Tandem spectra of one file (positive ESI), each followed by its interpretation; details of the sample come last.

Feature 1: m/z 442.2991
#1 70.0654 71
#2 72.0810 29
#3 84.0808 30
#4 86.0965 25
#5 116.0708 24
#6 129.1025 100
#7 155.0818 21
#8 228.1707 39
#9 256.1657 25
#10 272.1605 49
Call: Small ions: 155.0818 C7H11N2O2+, 129.1025 C6H13N2O+, 116.0708 C5H10NO2+, 86.0965 C5H12N+, 84.0808 C5H10N+, 72.0810 C4H10N+, 70.0654 C4H8N+. No formula scored well. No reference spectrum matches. Retention 1.8 min.

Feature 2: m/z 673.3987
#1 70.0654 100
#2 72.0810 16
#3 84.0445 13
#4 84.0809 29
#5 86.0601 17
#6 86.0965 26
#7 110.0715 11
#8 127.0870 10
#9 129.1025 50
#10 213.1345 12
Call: Small ions: 129.1025 C6H13N2O+, 127.0870 C6H11N2O+, 110.0715 C5H8N3+, 86.0965 C5H12N+, 86.0601 C4H8NO+, 84.0809 C5H10N+, 84.0445 C4H6NO+, 72.0810 C4H10N+, 70.0654 C4H8N+. No formula scored well. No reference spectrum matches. Retention 2.0 min.

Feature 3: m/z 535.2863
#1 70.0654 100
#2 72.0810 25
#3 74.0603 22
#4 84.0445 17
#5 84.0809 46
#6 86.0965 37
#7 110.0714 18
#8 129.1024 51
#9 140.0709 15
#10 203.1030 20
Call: C23H40N6NaO7+; most likely C23H40N6O7 as [M+Na]+. No structure assigned. Class: Polypeptides. This ion alone may not settle the call. Retention 2.1 min.
Peak formulas, by exact mass: 70.0654 C4H8N+; 72.0810 C4H10N+; 74.0603 C3H8NO+; 84.0445 C4H6NO+; 84.0809 C5H10N+; 86.0965 C5H12N+; 110.0714 C5H8N3+; 129.1024 C6H13N2O+; 140.0709 C7H10NO2+; 203.1030 C8H15N2O4+

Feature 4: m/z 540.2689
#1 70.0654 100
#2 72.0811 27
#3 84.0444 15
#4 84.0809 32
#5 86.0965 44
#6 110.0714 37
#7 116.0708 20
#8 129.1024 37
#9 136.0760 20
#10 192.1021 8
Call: Tentative composition C24H38N5O9+. Retention 2.3 min.
Peak formulas, by exact mass: 70.0654 C4H8N+; 72.0811 C4H10N+; 84.0444 C4H6NO+; 84.0809 C5H10N+; 86.0965 C5H12N+; 110.0714 C5H8N3+; 116.0708 C5H10NO2+; 129.1024 C6H13N2O+; 136.0760 C8H10NO+; 192.1021 C11H14NO2+

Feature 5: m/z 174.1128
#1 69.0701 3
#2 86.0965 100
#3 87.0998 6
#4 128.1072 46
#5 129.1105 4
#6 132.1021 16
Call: [M+H]+ of C8H15NO3; a weak lead is N-acetyl-l-leucine, CC(=O)NC(CC(C)C)C(=O)O or something close to it. Class: Carboxylic acids and derivatives. Retention 2.3 min.
Peak formulas, by exact mass: 86.0965 C5H12N+; 128.1072 C7H14NO+; 132.1021 C6H14NO2+
Ranked candidates for C8H15NO3 [M+H]+: 0.64 N-acetyl-l-leucine, CC(=O)NC(CC(C)C)C(=O)O; 0.06 N-Acetyl-allo-isoleucine, CCC(C)C(NC(C)=O)C(=O)O; 0.06 N-acetyl-d-norleucine, CCCCC(NC(C)=O)C(=O)O; 0.24 none of these

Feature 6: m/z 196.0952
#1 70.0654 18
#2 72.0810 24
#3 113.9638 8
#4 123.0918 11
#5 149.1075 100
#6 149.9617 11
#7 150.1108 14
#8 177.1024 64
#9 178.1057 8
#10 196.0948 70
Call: Tentative composition C8H15NNaO3+. This ion alone may not settle the call. Some main peaks are unassigned, so the spectrum may be mixed. Retention 2.4 min.

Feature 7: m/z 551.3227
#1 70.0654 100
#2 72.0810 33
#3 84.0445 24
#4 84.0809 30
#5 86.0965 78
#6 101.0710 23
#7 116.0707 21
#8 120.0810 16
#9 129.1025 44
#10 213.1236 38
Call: Small ions: 129.1025 C6H13N2O+, 120.0810 C8H10N+, 116.0707 C5H10NO2+, 101.0710 C4H9N2O+, 86.0965 C5H12N+, 84.0809 C5H10N+, 84.0445 C4H6NO+, 72.0810 C4H10N+, 70.0654 C4H8N+. Ranked ion formulas (unconfirmed): C31H43N4O5+ (97% of fragment height). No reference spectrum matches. Retention 2.4 min.

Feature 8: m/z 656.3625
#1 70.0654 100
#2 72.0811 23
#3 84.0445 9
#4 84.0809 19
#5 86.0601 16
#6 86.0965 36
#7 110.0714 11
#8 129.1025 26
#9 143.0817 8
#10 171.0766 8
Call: Small ions: 171.0766 C7H11N2O3+, 143.0817 C6H11N2O2+, 129.1025 C6H13N2O+, 110.0714 C5H8N3+, 86.0965 C5H12N+, 86.0601 C4H8NO+, 84.0809 C5H10N+, 84.0445 C4H6NO+, 72.0811 C4H10N+, 70.0654 C4H8N+. No formula scored well. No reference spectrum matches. Retention 2.4 min.

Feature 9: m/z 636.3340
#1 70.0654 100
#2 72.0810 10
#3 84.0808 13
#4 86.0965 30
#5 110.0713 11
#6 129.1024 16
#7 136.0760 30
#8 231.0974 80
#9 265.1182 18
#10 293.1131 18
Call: C27H47N7NaO9+; most likely C27H47N7O9 as [M+Na]+. No structure assigned. This ion alone may not settle the call. Retention 2.5 min.
Peak formulas, by exact mass: 70.0654 C4H8N+; 72.0810 C4H10N+; 84.0808 C5H10N+; 86.0965 C5H12N+; 110.0713 C5H8N3+; 129.1024 C6H13N2O+; 136.0760 C8H10NO+

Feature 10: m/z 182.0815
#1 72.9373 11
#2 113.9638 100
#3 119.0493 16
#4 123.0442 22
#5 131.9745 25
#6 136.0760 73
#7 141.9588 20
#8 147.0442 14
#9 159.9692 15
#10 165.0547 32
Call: Composition C9H12NO3+; not identified further. Some main peaks are unassigned, so the spectrum may be mixed. Retention 2.5 min.

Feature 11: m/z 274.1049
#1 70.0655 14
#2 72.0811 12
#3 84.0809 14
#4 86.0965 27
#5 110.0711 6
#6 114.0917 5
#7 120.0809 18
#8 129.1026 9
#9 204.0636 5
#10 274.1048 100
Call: Tentative composition C13H17NNaO4+. Retention 2.6 min.
Peak formulas, by exact mass: 70.0655 C4H8N+; 72.0811 C4H10N+; 84.0809 C5H10N+; 86.0965 C5H12N+; 114.0917 C6H12NO+; 120.0809 C8H10N+; 204.0636 C9H11NNaO3+; 274.1048 precursor

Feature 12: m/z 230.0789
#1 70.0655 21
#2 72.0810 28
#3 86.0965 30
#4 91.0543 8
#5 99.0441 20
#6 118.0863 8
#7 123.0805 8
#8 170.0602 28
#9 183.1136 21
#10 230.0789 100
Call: Composition C11H13NNaO3+; not identified further. Class: Carboxylic acids and derivatives. Retention 2.7 min.
Peak formulas, by exact mass: 70.0655 C4H8N+; 72.0810 C4H10N+; 91.0543 C7H7+; 99.0441 C5H7O2+; 123.0805 C8H11O+; 170.0602 C11H8NO+; 230.0789 precursor

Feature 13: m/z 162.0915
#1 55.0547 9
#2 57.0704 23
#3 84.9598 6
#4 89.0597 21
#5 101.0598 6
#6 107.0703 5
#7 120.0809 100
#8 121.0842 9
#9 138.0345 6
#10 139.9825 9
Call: Tentative composition C10H12NO+. May be an in-source fragment. Retention 2.7 min.
Peak formulas, by exact mass: 55.0547 C4H7+; 57.0704 C4H9+; 120.0809 C8H10N+

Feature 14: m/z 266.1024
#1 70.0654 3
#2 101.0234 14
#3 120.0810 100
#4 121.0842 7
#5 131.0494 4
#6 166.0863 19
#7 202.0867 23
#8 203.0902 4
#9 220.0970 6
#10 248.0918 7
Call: Likely N-succinyl-phenylalanine, O=C(O)CCC(=O)NC(Cc1ccccc1)C(=O)O (C13H15NO5, [M+H]+). Class: Carboxylic acids and derivatives. Retention 2.7 min.
Peak formulas, by exact mass: 101.0234 C4H5O3+ (*C(=O)CCC(=O)O); 120.0810 C8H10N+ phenylalanine immonium; 131.0494 C9H7O+; 166.0863 C9H12NO2+ (*NC(Cc1ccccc1)C(=O)O); 202.0867 C12H12NO2+; 220.0970 C12H14NO3+; 248.0918 C13H14NO4+
Ranked candidates for C13H15NO5 [M+H]+: 0.74 N-succinyl-phenylalanine, O=C(O)CCC(=O)NC(Cc1ccccc1)C(=O)O; 0.26 none of these

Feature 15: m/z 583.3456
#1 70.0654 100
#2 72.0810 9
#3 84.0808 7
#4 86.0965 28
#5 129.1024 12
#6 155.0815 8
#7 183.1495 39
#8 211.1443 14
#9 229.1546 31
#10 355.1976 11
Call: Small ions: 129.1024 C6H13N2O+, 86.0965 C5H12N+, 84.0808 C5H10N+, 72.0810 C4H10N+, 70.0654 C4H8N+. Ranked ion formulas (unconfirmed): C27H47N6O8+ (91% of fragment height). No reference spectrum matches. Retention 2.7 min.

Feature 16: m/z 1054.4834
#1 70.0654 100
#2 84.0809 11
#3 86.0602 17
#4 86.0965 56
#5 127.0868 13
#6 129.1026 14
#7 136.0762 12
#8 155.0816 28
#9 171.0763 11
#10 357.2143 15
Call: Small ions: 171.0763 C7H11N2O3+, 155.0816 C7H11N2O2+, 136.0762 C8H10NO+, 129.1026 C6H13N2O+, 127.0868 C6H11N2O+, 86.0965 C5H12N+, 86.0602 C4H8NO+, 84.0809 C5H10N+, 70.0654 C4H8N+. No formula scored well. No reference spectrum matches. Retention 2.7 min.

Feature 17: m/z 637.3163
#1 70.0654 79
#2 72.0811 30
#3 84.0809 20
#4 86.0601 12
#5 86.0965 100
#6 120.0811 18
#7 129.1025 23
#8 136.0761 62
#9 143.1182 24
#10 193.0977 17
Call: Tentative composition C29H45N6O10+. This ion alone may not settle the call. Retention 2.8 min.
Peak formulas, by exact mass: 70.0654 C4H8N+; 72.0811 C4H10N+; 84.0809 C5H10N+; 86.0601 C4H8NO+; 86.0965 C5H12N+; 120.0811 C8H10N+; 129.1025 C6H13N2O+; 136.0761 C8H10NO+; 143.1182 C7H15N2O+; 193.0977 C10H13N2O2+

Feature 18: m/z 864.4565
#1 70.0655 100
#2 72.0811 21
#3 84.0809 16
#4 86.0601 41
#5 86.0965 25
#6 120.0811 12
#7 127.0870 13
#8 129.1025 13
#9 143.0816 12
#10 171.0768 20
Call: Small ions: 171.0768 C7H11N2O3+, 143.0816 C6H11N2O2+, 129.1025 C6H13N2O+, 127.0870 C6H11N2O+, 120.0811 C8H10N+, 86.0965 C5H12N+, 86.0601 C4H8NO+, 84.0809 C5H10N+, 72.0811 C4H10N+, 70.0655 C4H8N+. No formula scored well. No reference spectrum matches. Retention 2.9 min.

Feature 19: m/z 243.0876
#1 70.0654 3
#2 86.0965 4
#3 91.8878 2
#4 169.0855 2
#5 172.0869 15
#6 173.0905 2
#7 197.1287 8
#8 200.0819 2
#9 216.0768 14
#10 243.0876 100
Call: Likely lumichrome, Cc1cc2nc3[nH]c(=O)[nH]c(=O)c3nc2cc1C (C12H10N4O2, [M+H]+). Class: Pteridines and derivatives. Retention 3.0 min.
Peak formulas, by exact mass: 172.0869 C10H10N3+; 200.0819 C11H10N3O+; 216.0768 C11H10N3O2+; 243.0876 precursor
Ranked candidates for C12H10N4O2 [M+H]+: 0.71 lumichrome, Cc1cc2nc3[nH]c(=O)[nH]c(=O)c3nc2cc1C; 0.10 8,9-dimethyl-1H-pyrimido[5,4-c]cinnoline-2,4-dione, Cc1cc2nnc3c(=O)[nH]c(=O)[nH]c3c2cc1C; 0.04 1,8-dimethylbenzo[g]pteridine-2,4-dione, Cc1ccc2nc3c(=O)[nH]c(=O)n(C)c3nc2c1; 0.15 none of these

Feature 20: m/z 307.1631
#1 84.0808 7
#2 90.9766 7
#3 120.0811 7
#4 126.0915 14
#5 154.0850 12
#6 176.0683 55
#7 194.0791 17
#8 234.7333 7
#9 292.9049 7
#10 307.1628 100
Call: Tentative composition C14H24N2NaO4+. Retention 3.2 min.
Peak formulas, by exact mass: 84.0808 C5H10N+; 120.0811 C8H10N+; 126.0915 C7H12NO+; 176.0683 C8H11NNaO2+; 194.0791 C8H13NNaO3+; 307.1628 precursor

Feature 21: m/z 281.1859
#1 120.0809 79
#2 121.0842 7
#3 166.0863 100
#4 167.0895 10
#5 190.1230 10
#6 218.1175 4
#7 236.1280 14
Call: Likely Phe-C6:0, CCCCCC(=O)NC(Cc1ccccc1)C(=O)O (C15H21NO3, [M+NH4]+). Class: Carboxylic acids and derivatives. Retention 3.3 min.
Peak formulas, by exact mass: 120.0809 C8H10N+ phenylalanine immonium; 166.0863 C9H12NO2+ (*NC(Cc1ccccc1)C(=O)O); 190.1230 C12H16NO+; 236.1280 C13H18NO3+
Ranked candidates for C15H21NO3 [M+NH4]+: 0.75 Phe-C6:0, CCCCCC(=O)NC(Cc1ccccc1)C(=O)O; 0.08 2-(4-methylpentanoylamino)-3-phenylpropanoic acid, CC(C)CCC(=O)NC(Cc1ccccc1)C(=O)O; 0.17 none of these

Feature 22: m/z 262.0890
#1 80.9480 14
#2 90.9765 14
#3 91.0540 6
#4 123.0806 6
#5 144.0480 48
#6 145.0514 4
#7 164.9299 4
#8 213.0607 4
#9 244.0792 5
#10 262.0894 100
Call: Precursor loses H2O to 244.0792. Ranked ion formulas (unconfirmed): C14H16NO2S+ (49% of fragment height). The first would be C14H15NO2S as [M+H]+. Assuming C14H16NO2S+: main product ions: 244.0792 C14H14NOS+, 144.0480 C6H10NOS+, 123.0806 C8H11O+, 91.0540 C7H7+. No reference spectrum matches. Retention 4.1 min.

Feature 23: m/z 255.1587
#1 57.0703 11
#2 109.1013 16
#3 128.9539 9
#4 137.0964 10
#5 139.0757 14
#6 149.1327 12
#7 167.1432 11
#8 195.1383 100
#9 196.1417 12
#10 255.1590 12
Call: C14H23O4+; most likely C14H22O4 as [M+H]+. No structure assigned. Retention 4.2 min.
Peak formulas, by exact mass: 57.0703 C4H9+; 109.1013 C8H13+; 137.0964 C9H13O+; 139.0757 C8H11O2+; 149.1327 C11H17+; 167.1432 C11H19O+; 195.1383 C12H19O2+; 255.1590 precursor

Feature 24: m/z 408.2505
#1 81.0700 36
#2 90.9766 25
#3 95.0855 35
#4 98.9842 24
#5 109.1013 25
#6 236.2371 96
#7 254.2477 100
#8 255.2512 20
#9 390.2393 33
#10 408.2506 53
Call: Tentatively the lipid LPE O-14:2 (C19H38NO6P, [M+H]+). Retention 4.6 min.
Peak formulas, by exact mass: 81.0700 C6H9+; 95.0855 C7H11+; 98.9842 H4O4P+; 109.1013 C8H13+; 236.2371 C16H30N+; 254.2477 C16H32NO+; 390.2393 C19H37NO5P+; 408.2506 precursor

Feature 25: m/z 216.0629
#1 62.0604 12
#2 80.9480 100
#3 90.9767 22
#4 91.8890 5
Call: Tentative composition C5H15NO6P+. Some main peaks are unassigned, so the spectrum may be mixed. Retention 4.6 min.

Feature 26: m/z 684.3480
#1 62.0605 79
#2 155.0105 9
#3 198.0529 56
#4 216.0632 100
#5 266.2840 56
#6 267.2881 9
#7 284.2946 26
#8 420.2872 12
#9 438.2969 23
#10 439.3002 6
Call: Small ions: 62.0605 C2H8NO+. No formula scored well. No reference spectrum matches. Retention 4.6 min.

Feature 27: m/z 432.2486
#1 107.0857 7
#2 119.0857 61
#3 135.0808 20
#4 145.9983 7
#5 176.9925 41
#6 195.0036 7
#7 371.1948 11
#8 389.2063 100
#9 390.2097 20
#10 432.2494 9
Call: Likely the lipid LPE O-14:1 (C19H40NO6P, [M+Na]+). This ion alone may not settle the call. Retention 4.9 min.
Peak formulas, by exact mass: 107.0857 C8H11+; 119.0857 C9H11+; 135.0808 C9H11O+; 145.9983 C2H6NNaO3P+; 176.9925 C3H7NaO5P+; 195.0036 C3H9NaO6P+; 371.1948 C17H33NaO5P+; 389.2063 C17H35NaO6P+; 432.2494 precursor

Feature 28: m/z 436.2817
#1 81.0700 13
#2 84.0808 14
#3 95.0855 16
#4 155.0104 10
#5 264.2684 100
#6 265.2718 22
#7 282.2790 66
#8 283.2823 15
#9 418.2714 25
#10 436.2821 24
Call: Likely the lipid LPE O-16:2 (C21H42NO6P, [M+H]+). Retention 5.0 min.
Peak formulas, by exact mass: 81.0700 C6H9+; 84.0808 C5H10N+; 95.0855 C7H11+; 155.0104 C3H8O5P+; 264.2684 C18H34N+; 282.2790 C18H36NO+; 418.2714 C21H41NO5P+; 436.2821 precursor

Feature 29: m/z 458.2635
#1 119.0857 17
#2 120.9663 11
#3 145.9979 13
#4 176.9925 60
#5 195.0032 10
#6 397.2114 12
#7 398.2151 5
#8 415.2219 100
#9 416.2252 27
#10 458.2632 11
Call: Tentatively the lipid LPE O-16:2 (C21H42NO6P, [M+Na]+). Retention 5.0 min.
Peak formulas, by exact mass: 119.0857 C9H11+; 145.9979 C2H6NNaO3P+; 176.9925 C3H7NaO5P+; 195.0032 C3H9NaO6P+; 397.2114 C19H35NaO5P+; 415.2219 C19H37NaO6P+; 458.2632 precursor

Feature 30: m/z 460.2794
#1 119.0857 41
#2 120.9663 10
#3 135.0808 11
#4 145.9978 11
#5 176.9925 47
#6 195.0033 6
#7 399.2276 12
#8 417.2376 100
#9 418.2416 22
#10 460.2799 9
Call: Tentatively the lipid LPE O-16:1 (C21H44NO6P, [M+Na]+). Retention 5.3 min.
Peak formulas, by exact mass: 119.0857 C9H11+; 135.0808 C9H11O+; 145.9978 C2H6NNaO3P+; 176.9925 C3H7NaO5P+; 195.0033 C3H9NaO6P+; 399.2276 C19H37NaO5P+; 417.2376 C19H39NaO6P+; 460.2799 precursor

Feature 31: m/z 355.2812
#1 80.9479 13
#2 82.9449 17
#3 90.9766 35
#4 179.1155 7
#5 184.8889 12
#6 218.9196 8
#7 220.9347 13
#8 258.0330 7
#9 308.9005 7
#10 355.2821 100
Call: Composition C19H40NaO4+; not identified further. This ion alone may not settle the call. Retention 6.3 min.

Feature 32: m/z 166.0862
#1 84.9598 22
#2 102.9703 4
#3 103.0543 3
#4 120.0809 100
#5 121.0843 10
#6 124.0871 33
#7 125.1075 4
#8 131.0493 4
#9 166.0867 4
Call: Likely Phenylalanine, NC(Cc1ccccc1)C(=O)O (C9H11NO2, [M+H]+). Class: Carboxylic acids and derivatives. Retention 6.4 min.
Peak formulas, by exact mass: 120.0809 C8H10N+ phenylalanine immonium; 166.0867 precursor
Ranked candidates for C9H11NO2 [M+H]+: 0.88 Phenylalanine, NC(Cc1ccccc1)C(=O)O; 0.12 none of these

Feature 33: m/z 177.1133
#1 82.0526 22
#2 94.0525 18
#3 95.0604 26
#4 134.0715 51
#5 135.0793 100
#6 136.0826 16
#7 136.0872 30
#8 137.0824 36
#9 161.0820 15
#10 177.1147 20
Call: Tentative composition C9H13N4+. This scan alone may not settle the call. Retention 8.1 min.
Peak formulas, by exact mass: 94.0525 C5H6N2+•; 95.0604 C5H7N2+; 134.0715 C7H8N3+; 135.0793 C7H9N3+•; 136.0872 C7H10N3+; 137.0824 C6H9N4+; 161.0820 C8H9N4+; 177.1147 precursor

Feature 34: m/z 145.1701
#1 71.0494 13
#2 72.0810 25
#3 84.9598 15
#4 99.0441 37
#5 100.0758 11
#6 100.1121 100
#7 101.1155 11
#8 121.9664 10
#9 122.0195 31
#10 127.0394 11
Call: C8H21N2+; most likely C8H20N2 as [M+H]+. No structure assigned. Some main peaks are unassigned, so the spectrum may be mixed. Retention 9.9 min.

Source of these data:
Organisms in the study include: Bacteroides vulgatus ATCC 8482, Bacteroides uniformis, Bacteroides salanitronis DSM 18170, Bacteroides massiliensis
Acquired on: Q Exactive
Preparation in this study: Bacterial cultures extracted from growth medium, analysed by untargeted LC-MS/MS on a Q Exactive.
This injection: treatment: no bile acids (control); strain: Fusobacterium mortiferum; time: 72 h; material: bacterial culture
Study: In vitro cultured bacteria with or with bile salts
Tags: Bile acids, Mono-culture
